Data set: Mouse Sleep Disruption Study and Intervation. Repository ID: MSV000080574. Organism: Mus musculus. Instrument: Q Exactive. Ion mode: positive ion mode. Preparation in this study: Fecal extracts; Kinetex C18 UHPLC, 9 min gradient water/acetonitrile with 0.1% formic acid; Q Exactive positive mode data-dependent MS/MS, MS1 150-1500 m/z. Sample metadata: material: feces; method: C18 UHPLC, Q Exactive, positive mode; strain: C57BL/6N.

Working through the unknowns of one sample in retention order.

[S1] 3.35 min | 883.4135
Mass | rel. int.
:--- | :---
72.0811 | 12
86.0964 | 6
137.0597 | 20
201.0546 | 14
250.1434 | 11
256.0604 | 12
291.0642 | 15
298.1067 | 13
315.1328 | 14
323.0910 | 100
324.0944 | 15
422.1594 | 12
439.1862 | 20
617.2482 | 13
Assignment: Low-mass fragments fit 86.0964 C5H12N+, 72.0811 C4H10N+.

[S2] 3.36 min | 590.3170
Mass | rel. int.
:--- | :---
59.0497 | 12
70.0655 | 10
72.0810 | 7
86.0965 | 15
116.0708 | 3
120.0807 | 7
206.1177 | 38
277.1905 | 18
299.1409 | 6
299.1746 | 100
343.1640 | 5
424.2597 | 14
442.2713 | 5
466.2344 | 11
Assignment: Low-mass fragments fit 120.0807 C8H10N+, 86.0965 C5H12N+, 72.0810 C4H10N+, 70.0655 C4H8N+, 59.0497 C3H7O+.

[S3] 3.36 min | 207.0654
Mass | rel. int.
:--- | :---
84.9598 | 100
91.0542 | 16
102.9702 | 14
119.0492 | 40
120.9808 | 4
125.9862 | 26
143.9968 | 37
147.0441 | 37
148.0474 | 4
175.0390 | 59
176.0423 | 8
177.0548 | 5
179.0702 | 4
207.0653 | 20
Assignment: The ion is C11H11O4+. May be an in-source fragment. Much of the strong signal is not assigned to this ion.

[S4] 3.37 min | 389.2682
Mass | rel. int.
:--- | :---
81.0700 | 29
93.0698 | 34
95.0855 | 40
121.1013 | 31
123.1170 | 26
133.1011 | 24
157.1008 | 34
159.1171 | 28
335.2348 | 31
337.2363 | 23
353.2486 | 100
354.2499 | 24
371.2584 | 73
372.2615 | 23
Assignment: Losses from the precursor: H2O to 371.2584, 2 H2O to 353.2486. Low-mass fragments fit 159.1171 C12H15+, 157.1008 C12H13+, 133.1011 C10H13+, 123.1170 C9H15+, 121.1013 C9H13+, 95.0855 C7H11+, 93.0698 C7H9+, 81.0700 C6H9+.

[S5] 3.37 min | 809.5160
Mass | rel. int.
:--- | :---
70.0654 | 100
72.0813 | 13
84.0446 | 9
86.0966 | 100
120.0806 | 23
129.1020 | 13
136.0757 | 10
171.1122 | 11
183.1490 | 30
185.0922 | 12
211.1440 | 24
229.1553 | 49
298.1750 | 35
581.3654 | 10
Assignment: C39H69N8O10+; most likely C39H68N8O10 as [M+H]+. No structure assigned. A better scan would help confirm this. (p = 0.84).
Annotated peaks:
- 298.1750 = C14H24N3O4+
- 229.1553 = C11H21N2O3+
- 211.1440 = C11H19N2O2+
- 185.0922 = C8H13N2O3+
- 183.1490 = C10H19N2O+
- 171.1122 = C8H15N2O2+
- 136.0757 = C8H10NO+
- 129.1020 = C6H13N2O+
- 120.0806 = C8H10N+
- 86.0966 = C5H12N+
- 84.0446 = C4H6NO+
- 72.0813 = C4H10N+
- 70.0654 = C4H8N+

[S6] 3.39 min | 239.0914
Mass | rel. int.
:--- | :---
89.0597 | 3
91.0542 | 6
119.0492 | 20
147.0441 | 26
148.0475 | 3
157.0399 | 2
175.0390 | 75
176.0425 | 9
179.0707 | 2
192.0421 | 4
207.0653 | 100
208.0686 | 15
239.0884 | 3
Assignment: Likely Methyl sinapate, COC(=O)C=Cc1cc(OC)c(O)c(OC)c1 (C12H14O5, [M+H]+). Likely class: Cinnamic acids and derivatives. (p = 0.76).
Possible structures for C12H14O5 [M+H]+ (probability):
- Methyl sinapate, COC(=O)C=Cc1cc(OC)c(O)c(OC)c1: 76%
- methyl 5-hydroxy-4-methoxy-2-(1-methoxyethenyl)benzoate, C=C(OC)c1cc(OC)c(O)cc1C(=O)OC: 7%
- none of these: 17%
Annotated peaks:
- 207.0653 = C11H11O4+ (loss of CH4O)
- 175.0390 = C10H7O3+ (loss of C2H8O2)
- 147.0441 = C9H7O2+ coumaroyl acylium
- 119.0492 = C8H7O+ (loss of C4H8O4)
- 91.0542 = C7H7+ benzyl/tropylium

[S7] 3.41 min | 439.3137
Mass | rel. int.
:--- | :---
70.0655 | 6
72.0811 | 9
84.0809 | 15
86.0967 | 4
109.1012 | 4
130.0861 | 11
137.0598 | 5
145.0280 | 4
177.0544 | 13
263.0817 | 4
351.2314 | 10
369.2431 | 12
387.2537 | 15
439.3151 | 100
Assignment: Low-mass fragments fit 109.1012 C8H13+, 86.0967 C5H12N+, 84.0809 C5H10N+, 72.0811 C4H10N+, 70.0655 C4H8N+.

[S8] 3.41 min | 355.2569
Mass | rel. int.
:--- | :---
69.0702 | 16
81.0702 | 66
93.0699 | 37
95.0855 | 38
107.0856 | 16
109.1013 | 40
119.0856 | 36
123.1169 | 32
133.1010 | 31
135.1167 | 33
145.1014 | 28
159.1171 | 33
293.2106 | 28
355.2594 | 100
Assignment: Best ion formula, uncertain: C19H35N2O4+. A better scan would help confirm this. (p = 0.84).
Annotated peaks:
- 355.2594 = C19H35N2O4+ (precursor)
- 293.2106 = C18H29O3+ (loss of CH6N2O)
- 159.1171 = C12H15+ (loss of C7H20N2O4)
- 145.1014 = C11H13+
- 135.1167 = C10H15+
- 133.1010 = C10H13+
- 123.1169 = C9H15+
- 119.0856 = C9H11+
- 109.1013 = C8H13+
- 107.0856 = C8H11+
- 95.0855 = C7H11+
- 93.0699 = C7H9+
- 81.0702 = C6H9+
- 69.0702 = C5H9+

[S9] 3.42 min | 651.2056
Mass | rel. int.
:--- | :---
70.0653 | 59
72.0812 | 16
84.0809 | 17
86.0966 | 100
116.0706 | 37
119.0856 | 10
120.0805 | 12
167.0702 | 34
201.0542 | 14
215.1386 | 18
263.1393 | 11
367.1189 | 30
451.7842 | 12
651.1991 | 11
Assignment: Low-mass fragments fit 120.0805 C8H10N+, 119.0856 C9H11+, 116.0706 C5H10NO2+, 86.0966 C5H12N+, 84.0809 C5H10N+, 72.0812 C4H10N+, 70.0653 C4H8N+.

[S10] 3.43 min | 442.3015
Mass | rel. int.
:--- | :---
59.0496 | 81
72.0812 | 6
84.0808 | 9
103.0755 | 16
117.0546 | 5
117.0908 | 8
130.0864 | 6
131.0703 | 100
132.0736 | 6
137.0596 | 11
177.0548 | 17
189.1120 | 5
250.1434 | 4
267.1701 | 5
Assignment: Best ion formula, uncertain: C20H44NO9+. (p = 0.50).
Annotated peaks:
- 189.1120 = C9H17O4+
- 177.0548 = C10H9O3+
- 137.0596 = C8H9O2+
- 131.0703 = C6H11O3+
- 117.0908 = C6H13O2+
- 117.0546 = C5H9O3+
- 103.0755 = C5H11O2+
- 59.0496 = C3H7O+

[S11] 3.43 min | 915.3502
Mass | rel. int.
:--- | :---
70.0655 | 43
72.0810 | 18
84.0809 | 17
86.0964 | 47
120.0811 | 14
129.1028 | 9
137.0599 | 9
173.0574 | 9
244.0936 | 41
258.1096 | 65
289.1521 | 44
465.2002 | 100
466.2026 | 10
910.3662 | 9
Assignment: Low-mass fragments fit 129.1028 C6H13N2O+, 120.0811 C8H10N+, 86.0964 C5H12N+, 84.0809 C5H10N+, 72.0810 C4H10N+, 70.0655 C4H8N+.

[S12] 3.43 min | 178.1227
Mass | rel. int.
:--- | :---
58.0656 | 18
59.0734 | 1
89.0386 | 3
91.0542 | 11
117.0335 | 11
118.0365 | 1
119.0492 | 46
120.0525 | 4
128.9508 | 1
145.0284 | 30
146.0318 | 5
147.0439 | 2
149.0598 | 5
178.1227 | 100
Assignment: C11H16NO+; most likely C11H16NO as [M]+. No structure assigned. (p = 0.83).
Possible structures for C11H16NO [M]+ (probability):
- (3-formylphenyl)methyl-trimethylazanium, C[N+](C)(C)Cc1cccc(C=O)c1: 22%
- trimethyl(phenacyl)azanium, C[N+](C)(C)CC(=O)c1ccccc1: 17%
- (2-formylphenyl)methyl-trimethylazanium, C[N+](C)(C)Cc1ccccc1C=O: 10%
- (4-formylphenyl)methyl-trimethylazanium, C[N+](C)(C)Cc1ccc(C=O)cc1: 4%
- none of these: 47%
Annotated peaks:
- 178.1227 = C11H16NO+ (precursor)
- 119.0492 = C8H7O+ (loss of C3H9N)
- 91.0542 = C7H7+ (loss of C4H9NO)
- 89.0386 = C7H5+ (loss of C4H11NO)
- 58.0656 = C3H8N+ (loss of C8H8O)

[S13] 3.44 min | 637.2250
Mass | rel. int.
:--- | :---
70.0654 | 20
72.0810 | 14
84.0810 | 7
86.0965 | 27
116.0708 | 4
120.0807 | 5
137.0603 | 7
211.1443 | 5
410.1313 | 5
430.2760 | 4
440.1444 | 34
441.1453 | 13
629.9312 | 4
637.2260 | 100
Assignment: Low-mass fragments fit 120.0807 C8H10N+, 116.0708 C5H10NO2+, 86.0965 C5H12N+, 84.0810 C5H10N+, 72.0810 C4H10N+, 70.0654 C4H8N+.

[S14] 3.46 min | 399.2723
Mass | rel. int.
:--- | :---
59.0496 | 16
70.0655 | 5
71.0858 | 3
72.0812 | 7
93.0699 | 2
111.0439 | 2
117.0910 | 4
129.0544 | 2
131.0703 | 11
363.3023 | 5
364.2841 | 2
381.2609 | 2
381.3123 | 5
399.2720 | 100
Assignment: Losses from the precursor: H2O to 381.2609. Low-mass fragments fit 93.0699 C7H9+, 72.0812 C4H10N+, 71.0858 C5H11+, 70.0655 C4H8N+, 59.0496 C3H7O+.

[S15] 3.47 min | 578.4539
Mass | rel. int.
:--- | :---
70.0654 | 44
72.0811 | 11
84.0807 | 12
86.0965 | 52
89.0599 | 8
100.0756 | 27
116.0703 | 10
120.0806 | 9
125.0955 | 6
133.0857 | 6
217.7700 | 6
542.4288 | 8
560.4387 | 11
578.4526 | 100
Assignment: [M+H]+ of C33H59N3O5; probably N-acetyl-spermidine-CA, CC(=O)NCCCCNCCCNC(=O)CCC(C)C1CCC2C3C(O)CC4CC(O)CCC4(C)C3CC(O)C12C or a near isomer. A better scan would help confirm this. (p = 0.71).
Possible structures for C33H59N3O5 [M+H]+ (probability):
- CC(=O)NCCCCNCCCNC(=O)CCC(C)C1CCC2C3C(O)C(O)C4CC(O)CCC4(C)C3CCC12C: 16%
- N-acetyl-spermidine-CA, CC(=O)NCCCCNCCCNC(=O)CCC(C)C1CCC2C3C(O)CC4CC(O)CCC4(C)C3CC(O)C12C: 12%
- CC(=O)NCCCNCCCCNC(=O)CCC(C)C1CCC2C3C(O)CC4CC(O)CCC4(C)C3CC(O)C12C (in silico): 3%
- none of these: 69%
Annotated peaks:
- 578.4526 = C33H60N3O5+ (precursor)
- 560.4387 = C33H58N3O4+ (loss of H2O)
- 542.4288 = C33H56N3O3+ (loss of 2 H2O)
- 125.0955 = C8H13O+
- 120.0806 = C8H10N+
- 116.0703 = C5H10NO2+
- 100.0756 = C5H10NO+
- 86.0965 = C5H12N+
- 84.0807 = C5H10N+
- 72.0811 = C4H10N+
- 70.0654 = C4H8N+

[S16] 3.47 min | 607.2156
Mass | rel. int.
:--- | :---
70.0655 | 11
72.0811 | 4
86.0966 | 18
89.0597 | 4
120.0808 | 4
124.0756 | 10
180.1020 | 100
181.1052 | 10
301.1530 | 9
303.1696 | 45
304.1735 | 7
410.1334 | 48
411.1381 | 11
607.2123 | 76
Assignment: Low-mass fragments fit 86.0966 C5H12N+, 70.0655 C4H8N+.

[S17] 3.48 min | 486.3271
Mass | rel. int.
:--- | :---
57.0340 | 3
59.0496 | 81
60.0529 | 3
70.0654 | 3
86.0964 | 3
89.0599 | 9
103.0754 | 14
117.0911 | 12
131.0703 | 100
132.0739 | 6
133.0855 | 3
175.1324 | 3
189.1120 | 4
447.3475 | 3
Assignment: Low-mass fragments fit 89.0599 C4H9O2+, 59.0496 C3H7O+. Tentative formulas, best first: C22H48NO10+ (88% of fragment height).

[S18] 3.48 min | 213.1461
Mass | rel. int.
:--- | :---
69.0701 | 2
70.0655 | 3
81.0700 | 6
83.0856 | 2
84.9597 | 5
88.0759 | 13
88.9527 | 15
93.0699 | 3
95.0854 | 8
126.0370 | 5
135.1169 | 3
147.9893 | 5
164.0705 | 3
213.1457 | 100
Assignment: Unassigned.

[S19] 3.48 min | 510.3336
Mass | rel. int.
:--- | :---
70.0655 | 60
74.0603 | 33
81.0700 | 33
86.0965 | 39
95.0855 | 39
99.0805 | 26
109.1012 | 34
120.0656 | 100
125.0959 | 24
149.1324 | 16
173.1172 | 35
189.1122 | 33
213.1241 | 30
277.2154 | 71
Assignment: Low-mass fragments fit 149.1324 C11H17+, 120.0656 C4H10NO3+, 109.1012 C8H13+, 95.0855 C7H11+, 86.0965 C5H12N+, 81.0700 C6H9+, 74.0603 C3H8NO+, 70.0655 C4H8N+. Tentative formulas, best first: C28H49NO5P+ (100% of fragment height).

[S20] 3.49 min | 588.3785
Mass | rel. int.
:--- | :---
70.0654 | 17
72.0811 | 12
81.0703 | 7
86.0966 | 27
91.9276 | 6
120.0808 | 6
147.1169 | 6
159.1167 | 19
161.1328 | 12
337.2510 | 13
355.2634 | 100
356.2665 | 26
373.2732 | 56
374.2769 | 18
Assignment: Low-mass fragments fit 161.1328 C12H17+, 159.1167 C12H15+, 147.1169 C11H15+, 120.0808 C8H10N+, 86.0966 C5H12N+, 81.0703 C6H9+, 72.0811 C4H10N+, 70.0654 C4H8N+.

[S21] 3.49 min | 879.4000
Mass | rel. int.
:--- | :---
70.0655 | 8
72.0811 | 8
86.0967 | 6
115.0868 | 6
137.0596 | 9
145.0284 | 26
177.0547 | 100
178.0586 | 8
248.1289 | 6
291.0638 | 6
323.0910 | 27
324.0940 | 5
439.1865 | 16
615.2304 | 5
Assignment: Low-mass fragments fit 115.0868 C5H11N2O+, 86.0967 C5H12N+, 72.0811 C4H10N+, 70.0655 C4H8N+.

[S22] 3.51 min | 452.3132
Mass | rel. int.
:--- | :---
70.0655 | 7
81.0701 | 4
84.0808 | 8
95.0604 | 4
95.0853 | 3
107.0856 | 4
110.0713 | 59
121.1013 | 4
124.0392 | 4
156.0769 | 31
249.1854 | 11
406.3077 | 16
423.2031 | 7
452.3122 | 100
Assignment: C24H42N3O5+; most likely C24H41N3O5 as [M+H]+. No structure assigned. (p = 0.85).
Possible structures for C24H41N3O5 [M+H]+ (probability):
- O=C(O)CCCCCCCCCCCCCCCCC(=O)NC(Cc1cnc[nH]1)C(=O)O (in silico): 12%
- O=C(CCCCCCCC1OC1CCCCCCCCO)NC(Cc1cnc[nH]1)C(=O)O (in silico): 4%
- none of these: 84%
Annotated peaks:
- 452.3122 = C24H42N3O5+ (precursor)
- 406.3077 = C23H40N3O3+ (loss of CH2O2)
- 249.1854 = C16H25O2+
- 156.0769 = C6H10N3O2+
- 124.0392 = C6H6NO2+
- 121.1013 = C9H13+
- 110.0713 = C5H8N3+
- 107.0856 = C8H11+
- 95.0853 = C7H11+
- 95.0604 = C5H7N2+
- 84.0808 = C5H10N+
- 81.0701 = C6H9+
- 70.0655 = C4H8N+

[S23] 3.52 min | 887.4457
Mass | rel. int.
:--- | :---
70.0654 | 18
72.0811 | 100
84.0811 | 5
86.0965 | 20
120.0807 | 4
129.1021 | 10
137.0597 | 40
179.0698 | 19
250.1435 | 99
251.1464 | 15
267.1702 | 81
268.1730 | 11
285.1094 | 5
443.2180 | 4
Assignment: Low-mass fragments fit 86.0965 C5H12N+, 72.0811 C4H10N+, 70.0654 C4H8N+.

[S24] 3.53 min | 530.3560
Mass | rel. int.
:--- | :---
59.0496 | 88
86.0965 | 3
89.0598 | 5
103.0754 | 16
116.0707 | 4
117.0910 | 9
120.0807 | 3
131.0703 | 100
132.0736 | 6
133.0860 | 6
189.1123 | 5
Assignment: Best ion formula, uncertain: C24H52NO11+. (p = 0.61).
Annotated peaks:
- 189.1123 = C9H17O4+
- 133.0860 = C6H13O3+
- 131.0703 = C6H11O3+
- 117.0910 = C6H13O2+
- 103.0754 = C5H11O2+
- 89.0598 = C4H9O2+
- 59.0496 = C3H7O+

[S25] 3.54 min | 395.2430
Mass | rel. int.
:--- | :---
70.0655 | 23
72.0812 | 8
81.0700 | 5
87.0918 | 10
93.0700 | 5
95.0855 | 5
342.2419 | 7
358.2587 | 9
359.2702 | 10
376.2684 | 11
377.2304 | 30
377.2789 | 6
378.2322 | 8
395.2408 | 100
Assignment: Low-mass fragments fit 95.0855 C7H11+, 93.0700 C7H9+, 87.0918 C4H11N2+, 81.0700 C6H9+, 72.0812 C4H10N+, 70.0655 C4H8N+.

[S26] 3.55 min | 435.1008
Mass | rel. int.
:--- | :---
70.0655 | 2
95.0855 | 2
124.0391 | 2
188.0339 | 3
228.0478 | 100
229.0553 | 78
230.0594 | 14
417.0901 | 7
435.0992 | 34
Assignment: Tentative formulas, best first: C23H19N2O5S+ (93% of fragment height); C19H19N2O10+ (93% of fragment height); C17H20N2NaO10+ (93% of fragment height).

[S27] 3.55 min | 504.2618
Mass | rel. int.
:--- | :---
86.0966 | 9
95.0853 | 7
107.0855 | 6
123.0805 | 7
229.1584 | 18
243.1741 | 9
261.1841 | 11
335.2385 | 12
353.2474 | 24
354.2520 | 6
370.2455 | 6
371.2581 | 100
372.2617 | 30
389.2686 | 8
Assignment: The ion is C24H42NO8S+.

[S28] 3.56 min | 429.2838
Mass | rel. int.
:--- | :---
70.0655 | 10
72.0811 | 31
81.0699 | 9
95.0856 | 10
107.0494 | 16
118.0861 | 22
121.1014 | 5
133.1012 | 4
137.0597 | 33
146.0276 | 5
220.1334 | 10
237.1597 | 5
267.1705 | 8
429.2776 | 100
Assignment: Low-mass fragments fit 133.1012 C10H13+, 121.1014 C9H13+, 118.0861 C5H12NO2+, 107.0494 C7H7O+, 95.0856 C7H11+, 81.0699 C6H9+, 72.0811 C4H10N+, 70.0655 C4H8N+.

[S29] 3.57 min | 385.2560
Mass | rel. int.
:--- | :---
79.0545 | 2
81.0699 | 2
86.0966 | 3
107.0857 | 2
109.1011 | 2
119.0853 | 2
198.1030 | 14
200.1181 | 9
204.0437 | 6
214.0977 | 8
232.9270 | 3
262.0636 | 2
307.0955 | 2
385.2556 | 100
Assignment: Low-mass fragments fit 119.0853 C9H11+, 109.1011 C8H13+, 107.0857 C8H11+, 86.0966 C5H12N+, 81.0699 C6H9+, 79.0545 C6H7+.
